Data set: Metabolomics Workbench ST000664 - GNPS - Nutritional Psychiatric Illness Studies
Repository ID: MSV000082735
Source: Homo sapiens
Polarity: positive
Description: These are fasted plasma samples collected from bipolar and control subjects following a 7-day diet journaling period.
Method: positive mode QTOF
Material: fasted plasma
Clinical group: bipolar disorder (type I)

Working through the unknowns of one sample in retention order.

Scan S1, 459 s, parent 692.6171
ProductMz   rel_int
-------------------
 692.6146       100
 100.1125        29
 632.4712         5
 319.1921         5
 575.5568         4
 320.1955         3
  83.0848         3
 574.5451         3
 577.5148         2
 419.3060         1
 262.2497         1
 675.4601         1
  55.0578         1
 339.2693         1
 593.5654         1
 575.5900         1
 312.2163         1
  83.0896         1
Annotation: Low-mass fragments fit 100.1125 C6H14N+, 83.0848 C6H11+.

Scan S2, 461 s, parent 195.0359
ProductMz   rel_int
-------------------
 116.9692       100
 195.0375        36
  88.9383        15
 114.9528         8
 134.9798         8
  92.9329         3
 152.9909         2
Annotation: Reads as inorganic or metal-containing ion.

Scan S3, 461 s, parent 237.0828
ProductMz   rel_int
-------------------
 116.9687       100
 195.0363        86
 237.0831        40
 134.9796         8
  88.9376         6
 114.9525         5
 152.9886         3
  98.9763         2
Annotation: Reads as calcium adduct ion (CaC8H21O3S+).

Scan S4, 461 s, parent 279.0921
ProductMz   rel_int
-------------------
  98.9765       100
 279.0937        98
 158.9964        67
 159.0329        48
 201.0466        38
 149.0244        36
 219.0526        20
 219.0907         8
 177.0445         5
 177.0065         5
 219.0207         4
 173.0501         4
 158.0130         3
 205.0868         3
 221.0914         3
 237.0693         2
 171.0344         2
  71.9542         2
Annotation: Ion formula C18H16OP+; adduct and structure open. Much of the strong signal is not assigned to this ion.

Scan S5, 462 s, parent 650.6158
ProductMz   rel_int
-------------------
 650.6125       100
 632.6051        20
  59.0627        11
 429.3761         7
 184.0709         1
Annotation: Reads as inorganic or metal-containing ion. A better scan would help confirm this.

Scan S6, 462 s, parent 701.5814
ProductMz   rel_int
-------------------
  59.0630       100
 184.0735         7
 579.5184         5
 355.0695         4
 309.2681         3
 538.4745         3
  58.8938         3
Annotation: Best ion formula, uncertain: C43H77N2O5+. Another ion of the same compound would help confirm this.

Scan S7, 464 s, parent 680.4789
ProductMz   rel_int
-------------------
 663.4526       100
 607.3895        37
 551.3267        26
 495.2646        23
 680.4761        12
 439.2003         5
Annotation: [M+NH4]+ of C42H63O4P; probably Tris(2,4-di-tert-butylphenyl)phosphate, CC(C)(C)c1ccc(OP(=O)(Oc2ccc(C(C)(C)C)cc2C(C)(C)C)Oc2ccc(C(C)(C)C)cc2C(C)(C)C)c(C(C)(C)C)c1 or a near isomer. Class: Organic phosphoric acids and derivatives.
Annotated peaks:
680.4761 C42H67NO4P+ (precursor)
663.4526 C42H64O4P+
607.3895 C38H56O4P+
551.3267 C34H48O4P+
495.2646 C30H40O4P+
Candidates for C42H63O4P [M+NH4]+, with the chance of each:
0.41 Tris(2,4-di-tert-butylphenyl)phosphate, CC(C)(C)c1ccc(OP(=O)(Oc2ccc(C(C)(C)C)cc2C(C)(C)C)Oc2ccc(C(C)(C)C)cc2C(C)(C)C)c(C(C)(C)C)c1
0.04 tris(3,5-ditert-butylphenyl) phosphate, CC(C)(C)c1cc(OP(=O)(Oc2cc(C(C)(C)C)cc(C(C)(C)C)c2)Oc2cc(C(C)(C)C)cc(C(C)(C)C)c2)cc(C(C)(C)C)c1
0.55 not listed

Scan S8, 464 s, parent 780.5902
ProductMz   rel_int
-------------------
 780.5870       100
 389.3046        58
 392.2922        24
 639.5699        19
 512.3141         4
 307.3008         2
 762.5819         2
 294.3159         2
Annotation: A weak lead: PE O-40:5, C45H82NO7P, [M+H]+.
Annotated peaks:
780.5870 C45H83NO7P+ (precursor)
639.5699 C43H75O3+
512.3141 C27H47NO6P+
392.2922 C20H43NO4P+
389.3046 C25H41O3+

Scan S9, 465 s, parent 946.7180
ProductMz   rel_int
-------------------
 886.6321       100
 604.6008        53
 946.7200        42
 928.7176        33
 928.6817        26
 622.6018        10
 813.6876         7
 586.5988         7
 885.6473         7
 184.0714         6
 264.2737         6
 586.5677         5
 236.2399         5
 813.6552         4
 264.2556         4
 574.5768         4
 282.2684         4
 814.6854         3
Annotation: Ion formula C52H100NO13+; adduct and structure open. Class: Sphingolipids.
Annotated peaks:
946.7200 C52H100NO13+ (precursor)
928.7176 C52H98NO12+
928.6817 C52H96O13+•
813.6876 C48H93O9+
604.6008 C40H78NO2+

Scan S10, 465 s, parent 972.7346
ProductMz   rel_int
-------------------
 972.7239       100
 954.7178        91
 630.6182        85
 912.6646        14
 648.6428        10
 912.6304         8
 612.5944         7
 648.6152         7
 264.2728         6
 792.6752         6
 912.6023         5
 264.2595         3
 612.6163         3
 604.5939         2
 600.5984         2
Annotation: Ion formula C54H102NO13+; adduct and structure open. A better scan would help confirm this.

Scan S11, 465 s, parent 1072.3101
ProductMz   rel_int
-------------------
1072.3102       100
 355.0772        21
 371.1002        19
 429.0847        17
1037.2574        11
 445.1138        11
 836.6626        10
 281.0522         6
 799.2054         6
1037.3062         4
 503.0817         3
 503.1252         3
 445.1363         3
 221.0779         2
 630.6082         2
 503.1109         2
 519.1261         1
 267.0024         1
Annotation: Reads as siloxane background ion. A better scan would help confirm this.

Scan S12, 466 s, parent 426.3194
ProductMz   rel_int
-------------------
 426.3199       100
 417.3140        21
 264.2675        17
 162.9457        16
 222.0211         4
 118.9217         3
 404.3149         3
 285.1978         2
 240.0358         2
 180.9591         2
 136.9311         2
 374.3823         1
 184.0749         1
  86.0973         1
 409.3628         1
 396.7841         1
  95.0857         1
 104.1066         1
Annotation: Losses from the precursor: C6H10O5 to 264.2675. Low-mass fragments fit 95.0857 C7H11+, 86.0973 C5H12N+.

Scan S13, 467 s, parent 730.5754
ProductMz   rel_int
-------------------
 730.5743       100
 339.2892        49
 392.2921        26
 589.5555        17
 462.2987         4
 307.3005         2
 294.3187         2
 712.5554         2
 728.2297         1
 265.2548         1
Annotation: A weak lead: PE O-36:2, C41H80NO7P, [M+H]+.
Annotated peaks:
730.5743 C41H81NO7P+ (precursor)
589.5555 C39H73O3+
462.2987 C23H45NO6P+
392.2921 C20H43NO4P+
339.2892 C21H39O3+
307.3005 C21H39O+

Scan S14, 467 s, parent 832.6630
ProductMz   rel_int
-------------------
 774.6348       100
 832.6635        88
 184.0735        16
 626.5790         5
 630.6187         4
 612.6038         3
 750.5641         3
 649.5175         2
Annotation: Probably HexCer 42:2;O2, C48H91NO8, as [M+Na]+. Another ion of the same compound would help confirm this.

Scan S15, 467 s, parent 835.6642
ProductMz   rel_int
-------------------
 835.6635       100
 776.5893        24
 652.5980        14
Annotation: Best ion formula, uncertain: C47H93N2NaO6P+. A better scan would help confirm this.

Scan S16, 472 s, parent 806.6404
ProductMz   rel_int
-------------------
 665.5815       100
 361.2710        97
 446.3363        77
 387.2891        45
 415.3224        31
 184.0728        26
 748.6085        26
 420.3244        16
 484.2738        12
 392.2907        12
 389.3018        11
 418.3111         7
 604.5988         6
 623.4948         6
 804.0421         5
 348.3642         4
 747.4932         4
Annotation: Best ion formula, uncertain: C46H89NNaO8+. Another ion of the same compound would help confirm this.
Annotated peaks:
604.5988 C38H79NNaO2+
389.3018 C23H42NaO3+
361.2710 C21H38NaO3+
348.3642 C24H46N+

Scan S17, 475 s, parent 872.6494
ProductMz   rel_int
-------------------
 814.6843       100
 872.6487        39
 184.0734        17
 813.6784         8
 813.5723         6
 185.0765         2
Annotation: Best ion formula, uncertain: C50H92NNaO7P+. Much of the strong signal is not assigned to this ion.

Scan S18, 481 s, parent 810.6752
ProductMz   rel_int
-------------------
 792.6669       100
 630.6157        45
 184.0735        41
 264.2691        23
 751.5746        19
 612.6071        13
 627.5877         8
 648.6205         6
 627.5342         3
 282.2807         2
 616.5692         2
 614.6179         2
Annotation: Losses from the precursor: H2O to 792.6669, C6H12O6 to 630.6157.

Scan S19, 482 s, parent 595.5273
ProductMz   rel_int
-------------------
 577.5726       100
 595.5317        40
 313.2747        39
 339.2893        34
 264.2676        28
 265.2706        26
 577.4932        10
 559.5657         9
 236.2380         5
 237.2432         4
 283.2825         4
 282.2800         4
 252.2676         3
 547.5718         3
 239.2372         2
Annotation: Best ion formula, uncertain: C37H71O5+. Much of the strong signal is not assigned to this ion.

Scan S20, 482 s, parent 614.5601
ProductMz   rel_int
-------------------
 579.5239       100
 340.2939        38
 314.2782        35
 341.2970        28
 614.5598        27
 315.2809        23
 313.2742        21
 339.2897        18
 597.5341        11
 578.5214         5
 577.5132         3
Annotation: Ion formula C37H74NO5+; adduct and structure open. Class: Glycerolipids. What was isolated is the M+2 isotope of that ion.

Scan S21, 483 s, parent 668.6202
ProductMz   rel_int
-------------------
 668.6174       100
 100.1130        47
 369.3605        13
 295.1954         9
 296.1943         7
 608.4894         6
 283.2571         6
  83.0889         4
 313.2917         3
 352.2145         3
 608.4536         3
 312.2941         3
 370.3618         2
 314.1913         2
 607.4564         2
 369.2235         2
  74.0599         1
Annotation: Low-mass fragments fit 100.1130 C6H14N+. Candidate ion formulas, none certain: C41H82NO5+ (53% of fragment height).

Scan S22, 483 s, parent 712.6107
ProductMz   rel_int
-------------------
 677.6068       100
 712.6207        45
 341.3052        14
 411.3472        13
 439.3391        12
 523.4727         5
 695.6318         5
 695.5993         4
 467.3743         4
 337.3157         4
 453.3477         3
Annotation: Best ion formula, uncertain: C42H82NO7+. A better scan would help confirm this. Much of the strong signal is not assigned to this ion.

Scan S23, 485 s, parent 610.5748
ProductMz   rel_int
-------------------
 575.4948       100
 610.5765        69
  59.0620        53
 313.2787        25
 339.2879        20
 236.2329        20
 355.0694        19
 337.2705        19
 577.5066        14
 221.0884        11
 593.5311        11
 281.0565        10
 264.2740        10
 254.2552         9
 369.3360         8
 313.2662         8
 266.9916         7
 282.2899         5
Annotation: Best ion formula, uncertain: C38H76NO4+.

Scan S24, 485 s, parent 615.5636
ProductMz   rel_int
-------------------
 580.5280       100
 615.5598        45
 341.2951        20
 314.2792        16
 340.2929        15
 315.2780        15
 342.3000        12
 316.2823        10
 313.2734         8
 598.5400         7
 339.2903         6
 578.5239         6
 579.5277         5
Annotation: Losses from the precursor: H2O + NH3 to 580.5280. Candidate ion formulas, none certain: C36H75N2O5+ (65% of fragment height). If C36H75N2O5+: fragment formulas: 598.5400 C36H72NO5+, 580.5280 C36H70NO4+, 342.3000 C20H40NO3+, 313.2734 C19H37O3+.

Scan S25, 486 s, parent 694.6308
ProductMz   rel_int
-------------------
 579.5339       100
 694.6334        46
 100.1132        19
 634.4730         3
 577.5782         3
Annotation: Best ion formula, uncertain: C43H84NO5+.
Annotated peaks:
694.6334 C43H84NO5+ (precursor)
579.5339 C37H71O4+
100.1132 C6H14N+
